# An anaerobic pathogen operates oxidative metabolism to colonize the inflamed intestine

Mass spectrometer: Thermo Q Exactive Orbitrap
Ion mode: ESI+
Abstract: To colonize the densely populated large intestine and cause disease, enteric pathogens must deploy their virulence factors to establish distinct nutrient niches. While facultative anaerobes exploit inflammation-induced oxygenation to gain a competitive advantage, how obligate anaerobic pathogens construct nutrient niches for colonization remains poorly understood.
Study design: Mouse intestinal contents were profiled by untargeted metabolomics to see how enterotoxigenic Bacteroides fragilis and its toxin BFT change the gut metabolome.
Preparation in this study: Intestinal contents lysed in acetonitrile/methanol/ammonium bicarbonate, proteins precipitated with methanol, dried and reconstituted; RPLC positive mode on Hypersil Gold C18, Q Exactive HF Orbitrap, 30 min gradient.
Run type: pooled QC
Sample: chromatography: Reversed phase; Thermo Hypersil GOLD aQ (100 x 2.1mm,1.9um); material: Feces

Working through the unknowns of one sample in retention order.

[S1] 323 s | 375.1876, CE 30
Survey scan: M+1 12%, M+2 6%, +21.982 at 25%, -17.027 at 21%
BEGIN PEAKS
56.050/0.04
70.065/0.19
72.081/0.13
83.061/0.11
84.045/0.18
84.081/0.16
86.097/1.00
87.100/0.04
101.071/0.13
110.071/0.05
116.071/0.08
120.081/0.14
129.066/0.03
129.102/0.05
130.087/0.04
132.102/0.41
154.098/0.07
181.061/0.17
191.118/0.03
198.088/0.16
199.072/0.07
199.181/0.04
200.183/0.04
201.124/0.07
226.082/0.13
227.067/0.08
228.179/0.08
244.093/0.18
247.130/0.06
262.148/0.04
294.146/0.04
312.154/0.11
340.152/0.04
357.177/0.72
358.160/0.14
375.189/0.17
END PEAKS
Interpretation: Tentatively Gln-Asp-Ile, CCC(C)C(NC(=O)C(CC(=O)O)NC(=O)C(N)CCC(N)=O)C(=O)O or a related isomer (C15H26N4O7, [M+H]+). Class: Carboxylic acids and derivatives.
Peak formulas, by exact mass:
375.189 = precursor
358.160 = C15H24N3O7+
357.177 = C15H25N4O6+
294.146 = C14H20N3O4+
244.093 = C9H14N3O5+
227.067 = C9H11N2O5+
226.082 = C9H12N3O4+
201.124 = C9H17N2O3+
199.072 = C8H11N2O4+
198.088 = C8H12N3O3+
181.061 = C8H9N2O3+
154.098 = C7H12N3O+
132.102 = C6H14NO2+
129.102 = C6H13N2O+
120.081 = C8H10N+
116.071 = C5H10NO2+
110.071 = C5H8N3+
101.071 = C4H9N2O+
86.097 = C5H12N+
84.081 = C5H10N+
84.045 = C4H6NO+
83.061 = C4H7N2+
72.081 = C4H10N+
70.065 = C4H8N+

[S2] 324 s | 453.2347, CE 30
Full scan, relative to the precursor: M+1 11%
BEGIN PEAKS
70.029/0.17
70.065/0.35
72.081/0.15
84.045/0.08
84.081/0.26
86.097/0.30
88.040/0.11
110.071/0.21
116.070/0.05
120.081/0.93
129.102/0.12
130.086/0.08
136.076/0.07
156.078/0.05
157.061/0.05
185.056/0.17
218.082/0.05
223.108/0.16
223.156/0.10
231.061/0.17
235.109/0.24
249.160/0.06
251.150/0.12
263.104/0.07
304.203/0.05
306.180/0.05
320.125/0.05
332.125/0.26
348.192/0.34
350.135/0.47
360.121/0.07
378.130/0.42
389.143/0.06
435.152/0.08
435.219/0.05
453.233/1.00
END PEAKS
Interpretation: Tentative composition C21H33N4O7+.
Peak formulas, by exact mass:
453.233 = precursor
350.135 = C16H20N3O6+
348.192 = C18H26N3O4+
332.125 = C18H20O6+•
320.125 = C15H18N3O5+
251.150 = C12H19N4O2+
249.160 = C14H21N2O2+
231.061 = C8H11N2O6+
223.156 = C11H19N4O+
223.108 = C11H15N2O3+
218.082 = C12H12NO3+
185.056 = C7H9N2O4+
157.061 = C6H9N2O3+
156.078 = C6H10N3O2+
136.076 = C8H10NO+
130.086 = C6H12NO2+
129.102 = C6H13N2O+
120.081 = C8H10N+
116.070 = C5H10NO2+
110.071 = C5H8N3+
88.040 = C3H6NO2+
86.097 = C5H12N+
84.081 = C5H10N+
84.045 = C4H6NO+
72.081 = C4H10N+
70.065 = C4H8N+
70.029 = C3H4NO+

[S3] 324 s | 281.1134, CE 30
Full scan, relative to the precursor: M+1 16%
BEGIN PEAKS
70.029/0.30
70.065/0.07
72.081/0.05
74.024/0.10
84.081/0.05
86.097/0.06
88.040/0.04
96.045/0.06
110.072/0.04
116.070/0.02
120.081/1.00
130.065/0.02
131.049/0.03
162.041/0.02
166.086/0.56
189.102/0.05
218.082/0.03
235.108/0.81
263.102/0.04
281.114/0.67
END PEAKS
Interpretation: Likely Asp-Phe, NC(CC(=O)O)C(=O)NC(Cc1ccccc1)C(=O)O or a close isomer (C13H16N2O5, [M+H]+). Class: Carboxylic acids and derivatives.
Peak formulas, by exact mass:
281.114 = precursor
263.102 = C13H15N2O4+
235.108 = C12H15N2O3+
189.102 = C11H13N2O+
166.086 = C9H12NO2+
120.081 = C8H10N+
96.045 = C5H6NO+
86.097 = C5H12N+
84.081 = C5H10N+
74.024 = C2H4NO2+
72.081 = C4H10N+
70.065 = C4H8N+
70.029 = C3H4NO+
Structure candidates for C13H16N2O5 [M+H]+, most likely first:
Asp-Phe, NC(CC(=O)O)C(=O)NC(Cc1ccccc1)C(=O)O 71%
beta-aspartyl-phenylalanine, NC(CC(=O)NC(Cc1ccccc1)C(=O)O)C(=O)O 9%
not listed 20%

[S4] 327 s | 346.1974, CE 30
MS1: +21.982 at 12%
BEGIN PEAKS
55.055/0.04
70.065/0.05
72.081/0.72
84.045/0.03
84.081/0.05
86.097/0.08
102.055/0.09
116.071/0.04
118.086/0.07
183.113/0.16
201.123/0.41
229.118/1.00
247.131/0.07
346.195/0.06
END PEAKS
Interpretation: C15H28N3O6+; most likely C15H27N3O6 as [M+H]+. No structure assigned.
Peak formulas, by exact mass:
346.195 = precursor
229.118 = C10H17N2O4+
201.123 = C9H17N2O3+
183.113 = C9H15N2O2+
118.086 = C5H12NO2+
116.071 = C5H10NO2+
102.055 = C4H8NO2+
86.097 = C5H12N+
84.081 = C5H10N+
72.081 = C4H10N+
70.065 = C4H8N+
Structure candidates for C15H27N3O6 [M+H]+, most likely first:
Val-Glu-Val, CC(C)C(N)C(=O)NC(CCC(=O)O)C(=O)NC(C(=O)O)C(C)C 28%
Glu-Val-Val, CC(C)C(NC(=O)C(NC(=O)C(N)CCC(=O)O)C(C)C)C(=O)O 10%
not listed 62%

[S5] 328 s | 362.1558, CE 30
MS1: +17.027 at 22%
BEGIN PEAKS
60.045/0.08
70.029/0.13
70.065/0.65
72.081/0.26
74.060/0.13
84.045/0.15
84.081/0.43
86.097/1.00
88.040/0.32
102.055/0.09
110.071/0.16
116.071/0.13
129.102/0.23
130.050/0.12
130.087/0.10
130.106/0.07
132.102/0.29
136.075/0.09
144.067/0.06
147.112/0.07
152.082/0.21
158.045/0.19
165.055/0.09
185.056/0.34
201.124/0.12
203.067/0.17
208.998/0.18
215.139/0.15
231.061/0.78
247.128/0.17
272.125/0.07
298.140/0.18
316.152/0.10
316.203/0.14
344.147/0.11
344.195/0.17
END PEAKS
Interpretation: C14H24N3O8+; most likely C14H23N3O8 as [M+H]+. No structure assigned. Class: Polypeptides.
Peak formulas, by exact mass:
344.147 = C14H22N3O7+
298.140 = C13H20N3O5+
247.128 = C10H19N2O5+
231.061 = C8H11N2O6+
215.139 = C10H19N2O3+
203.067 = C7H11N2O5+
201.124 = C9H17N2O3+
185.056 = C7H9N2O4+
165.055 = C9H9O3+
158.045 = C6H8NO4+
152.082 = C7H10N3O+
147.112 = C6H15N2O2+
136.075 = C8H10NO+
132.102 = C6H14NO2+
130.087 = C6H12NO2+
130.050 = C5H8NO3+
129.102 = C6H13N2O+
116.071 = C5H10NO2+
110.071 = C5H8N3+
102.055 = C4H8NO2+
88.040 = C3H6NO2+
86.097 = C5H12N+
84.081 = C5H10N+
84.045 = C4H6NO+
74.060 = C3H8NO+
72.081 = C4H10N+
70.065 = C4H8N+
70.029 = C3H4NO+
60.045 = C2H6NO+
Structure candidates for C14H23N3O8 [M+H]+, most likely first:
Asp-Asp-Ile, CCC(C)C(NC(=O)C(CC(=O)O)NC(=O)C(N)CC(=O)O)C(=O)O 15%
Asp-Asp-Leu, CC(C)CC(NC(=O)C(CC(=O)O)NC(=O)C(N)CC(=O)O)C(=O)O 14%
not listed 71%

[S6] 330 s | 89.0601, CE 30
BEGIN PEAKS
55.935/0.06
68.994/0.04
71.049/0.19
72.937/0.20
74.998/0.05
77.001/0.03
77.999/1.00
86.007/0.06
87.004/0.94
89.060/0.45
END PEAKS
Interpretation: Fragments with one fitting formula: 71.049 C4H7O+. No confident formula. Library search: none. The spectrum may be mixed.

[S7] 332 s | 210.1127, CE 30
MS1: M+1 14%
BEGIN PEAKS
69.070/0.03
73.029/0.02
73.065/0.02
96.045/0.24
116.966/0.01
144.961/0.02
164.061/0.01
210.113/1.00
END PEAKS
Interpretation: Tentative composition C11H16NO3+.
Peak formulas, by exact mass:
210.113 = precursor
96.045 = C5H6NO+
73.065 = C4H9O+
73.029 = C3H5O2+
69.070 = C5H9+
Structure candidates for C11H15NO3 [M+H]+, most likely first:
6-(4-oxo-1-pyridinyl)hexanoic acid, O=C(O)CCCCCn1ccc(=O)cc1 11%
6-pyridin-3-yloxyhexanoic acid, O=C(O)CCCCCOc1cccnc1 5%
not listed 84%

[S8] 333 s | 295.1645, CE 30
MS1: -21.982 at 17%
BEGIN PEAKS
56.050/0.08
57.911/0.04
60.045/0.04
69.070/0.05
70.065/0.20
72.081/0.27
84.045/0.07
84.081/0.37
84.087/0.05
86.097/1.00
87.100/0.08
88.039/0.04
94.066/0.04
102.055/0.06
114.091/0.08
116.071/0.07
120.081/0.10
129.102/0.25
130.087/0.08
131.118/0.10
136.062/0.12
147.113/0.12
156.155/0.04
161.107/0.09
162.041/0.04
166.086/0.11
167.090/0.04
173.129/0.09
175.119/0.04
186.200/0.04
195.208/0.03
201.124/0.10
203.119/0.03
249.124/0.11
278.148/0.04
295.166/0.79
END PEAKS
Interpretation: C15H23N2O4+; most likely C15H22N2O4 as [M+H]+. No structure assigned. Class: Phenols. This scan alone may not settle the call.
Peak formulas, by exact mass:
295.166 = precursor
249.124 = C13H17N2O3+
201.124 = C9H17N2O3+
173.129 = C8H17N2O2+
166.086 = C9H12NO2+
161.107 = C10H13N2+
147.113 = C6H15N2O2+
131.118 = C6H15N2O+
130.087 = C6H12NO2+
129.102 = C6H13N2O+
120.081 = C8H10N+
116.071 = C5H10NO2+
114.091 = C6H12NO+
102.055 = C4H8NO2+
88.039 = C3H6NO2+
86.097 = C5H12N+
84.081 = C5H10N+
84.045 = C4H6NO+
72.081 = C4H10N+
70.065 = C4H8N+
69.070 = C5H9+
60.045 = C2H6NO+
56.050 = C3H6N+
Structure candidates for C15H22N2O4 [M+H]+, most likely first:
CC(=O)NCCCCNC(=O)CCc1ccc(O)c(O)c1 (in silico) 20%
not listed 80%

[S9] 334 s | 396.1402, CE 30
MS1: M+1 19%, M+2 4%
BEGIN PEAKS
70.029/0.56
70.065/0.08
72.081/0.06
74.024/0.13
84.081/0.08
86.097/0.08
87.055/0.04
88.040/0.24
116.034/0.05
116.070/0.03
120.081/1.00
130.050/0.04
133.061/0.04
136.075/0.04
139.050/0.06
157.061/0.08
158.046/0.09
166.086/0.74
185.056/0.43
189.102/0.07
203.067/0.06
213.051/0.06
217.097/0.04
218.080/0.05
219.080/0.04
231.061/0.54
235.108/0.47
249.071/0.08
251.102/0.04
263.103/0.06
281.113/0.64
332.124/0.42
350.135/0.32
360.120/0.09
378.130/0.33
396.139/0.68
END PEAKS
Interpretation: Tentatively Asp-Asp-Phe, NC(CC(=O)O)C(=O)NC(CC(=O)O)C(=O)NC(Cc1ccccc1)C(=O)O or a related isomer (C17H21N3O8, [M+H]+).
Peak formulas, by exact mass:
396.139 = precursor
378.130 = C17H20N3O7+
360.120 = C17H18N3O6+
350.135 = C16H20N3O6+
332.124 = C16H18N3O5+
281.113 = C13H17N2O5+
263.103 = C13H15N2O4+
251.102 = C12H15N2O4+
249.071 = C8H13N2O7+
235.108 = C12H15N2O3+
231.061 = C8H11N2O6+
219.080 = C16H11O+
218.080 = C12H12NO3+
213.051 = C8H9N2O5+
203.067 = C7H11N2O5+
189.102 = C11H13N2O+
185.056 = C7H9N2O4+
166.086 = C9H12NO2+
158.046 = C6H8NO4+
157.061 = C6H9N2O3+
139.050 = C6H7N2O2+
130.050 = C5H8NO3+
120.081 = C8H10N+
116.034 = C4H6NO3+
88.040 = C3H6NO2+
87.055 = C3H7N2O+
86.097 = C5H12N+
84.081 = C5H10N+
74.024 = C2H4NO2+
72.081 = C4H10N+
70.065 = C4H8N+
70.029 = C3H4NO+
Structure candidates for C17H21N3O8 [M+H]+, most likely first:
NC(CC(=O)NC(CC(=O)O)C(=O)NC(Cc1ccccc1)C(=O)O)C(=O)O 20%
Asp-Asp-Phe, NC(CC(=O)O)C(=O)NC(CC(=O)O)C(=O)NC(Cc1ccccc1)C(=O)O 16%
not listed 64%

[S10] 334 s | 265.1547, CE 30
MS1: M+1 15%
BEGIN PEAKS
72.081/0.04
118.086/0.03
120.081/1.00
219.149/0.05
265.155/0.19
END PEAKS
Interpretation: Likely Phenylalanylvaline, CC(C)C(NC(=O)C(N)Cc1ccccc1)C(=O)O or a close isomer (C14H20N2O3, [M+H]+). Class: Carboxylic acids and derivatives.
Peak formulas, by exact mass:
265.155 = precursor
219.149 = C13H19N2O+
120.081 = C8H10N+
Structure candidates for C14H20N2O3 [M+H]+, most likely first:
Phenylalanylvaline, CC(C)C(NC(=O)C(N)Cc1ccccc1)C(=O)O 81%
not listed 19%

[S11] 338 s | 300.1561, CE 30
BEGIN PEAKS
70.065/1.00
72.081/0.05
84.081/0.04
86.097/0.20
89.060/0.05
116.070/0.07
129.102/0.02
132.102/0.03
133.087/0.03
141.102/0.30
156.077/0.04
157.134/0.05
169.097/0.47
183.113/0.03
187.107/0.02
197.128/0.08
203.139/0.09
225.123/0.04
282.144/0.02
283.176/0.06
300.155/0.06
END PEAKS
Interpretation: Tentative composition C13H22N3O5+. The spectrum may be mixed.
Peak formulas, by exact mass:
300.155 = precursor
225.123 = C11H17N2O3+
203.139 = C9H19N2O3+
197.128 = C10H17N2O2+
169.097 = C8H13N2O2+
157.134 = C8H17N2O+
156.077 = C6H10N3O2+
141.102 = C7H13N2O+
116.070 = C5H10NO2+
89.060 = C4H9O2+
86.097 = C5H12N+
84.081 = C5H10N+
72.081 = C4H10N+
70.065 = C4H8N+

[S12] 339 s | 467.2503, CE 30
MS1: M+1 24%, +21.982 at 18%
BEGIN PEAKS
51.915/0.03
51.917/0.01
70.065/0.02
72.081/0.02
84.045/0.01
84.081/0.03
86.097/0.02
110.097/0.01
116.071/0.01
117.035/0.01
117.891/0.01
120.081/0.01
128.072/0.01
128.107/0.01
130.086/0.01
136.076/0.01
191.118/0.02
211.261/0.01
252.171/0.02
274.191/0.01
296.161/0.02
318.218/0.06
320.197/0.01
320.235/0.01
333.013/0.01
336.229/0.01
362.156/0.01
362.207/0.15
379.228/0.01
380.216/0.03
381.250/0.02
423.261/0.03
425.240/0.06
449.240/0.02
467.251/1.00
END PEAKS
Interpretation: C22H35N4O7+; most likely C22H34N4O7 as [M+H]+. No structure assigned. Class: Carboxylic acids and derivatives.
Peak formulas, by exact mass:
467.251 = precursor
449.240 = C22H33N4O6+
425.240 = C20H33N4O6+
423.261 = C21H35N4O5+
381.250 = C19H33N4O4+
362.207 = C19H28N3O4+
336.229 = C18H30N3O3+
320.197 = C17H26N3O3+
318.218 = C18H28N3O2+
296.161 = C14H22N3O4+
274.191 = C16H24N3O+
252.171 = C13H22N3O2+
191.118 = C11H15N2O+
136.076 = C8H10NO+
130.086 = C6H12NO2+
128.107 = C7H14NO+
120.081 = C8H10N+
116.071 = C5H10NO2+
110.097 = C7H12N+
86.097 = C5H12N+
84.081 = C5H10N+
84.045 = C4H6NO+
72.081 = C4H10N+
70.065 = C4H8N+
Structure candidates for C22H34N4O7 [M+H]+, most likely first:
CC(=O)NC(CCCCN=c1ccn(CCCCC(NC(C)=O)C(=O)O)c(C)c1O)C(=O)O 30%
not listed 70%

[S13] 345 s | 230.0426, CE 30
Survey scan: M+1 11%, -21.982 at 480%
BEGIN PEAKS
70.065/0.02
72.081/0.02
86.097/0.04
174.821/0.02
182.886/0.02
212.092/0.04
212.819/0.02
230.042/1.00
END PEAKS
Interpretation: Composition C10H9NNaO4+; not identified further. This ion alone may not settle the call.

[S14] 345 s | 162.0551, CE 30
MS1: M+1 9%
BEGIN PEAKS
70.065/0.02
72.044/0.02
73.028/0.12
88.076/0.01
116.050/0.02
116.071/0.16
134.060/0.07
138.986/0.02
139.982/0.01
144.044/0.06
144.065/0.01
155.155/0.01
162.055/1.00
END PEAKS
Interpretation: C9H8NO2+; most likely C9H7NO2 as [M+H]+. No structure assigned.
Peak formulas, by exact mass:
162.055 = precursor
144.044 = C9H6NO+
134.060 = C8H8NO+
116.050 = C8H6N+
73.028 = C3H5O2+
Structure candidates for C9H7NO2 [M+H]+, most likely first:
2,4-Quinolinediol, Oc1cc(O)c2ccccc2n1 23%
Quinoline-4,8-diol, Oc1ccnc2c(O)cccc12 7%
2,8-Quinolinediol, O=c1ccc2cccc(O)c2[nH]1 6%
not listed 64%

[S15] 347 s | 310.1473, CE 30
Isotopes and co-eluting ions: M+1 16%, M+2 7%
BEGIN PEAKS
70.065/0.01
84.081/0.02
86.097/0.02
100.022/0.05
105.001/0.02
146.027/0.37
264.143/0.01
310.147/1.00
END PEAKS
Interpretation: C16H24NO3S+; most likely C16H23NO3S as [M+H]+. No structure assigned. Class: Carboxylic acids and derivatives. This scan alone may not settle the call.
Peak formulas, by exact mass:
310.147 = precursor
146.027 = C5H8NO2S+
105.001 = C3H5O2S+
100.022 = C4H6NS+
86.097 = C5H12N+
84.081 = C5H10N+
Structure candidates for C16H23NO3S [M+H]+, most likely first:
CCC(C)(C)c1ccc(OCC2NC(C(=O)O)CS2)cc1 15%
Cc1ccc(C(C)(C)C)c(OCC2NC(C(=O)O)CS2)c1 4%
not listed 81%
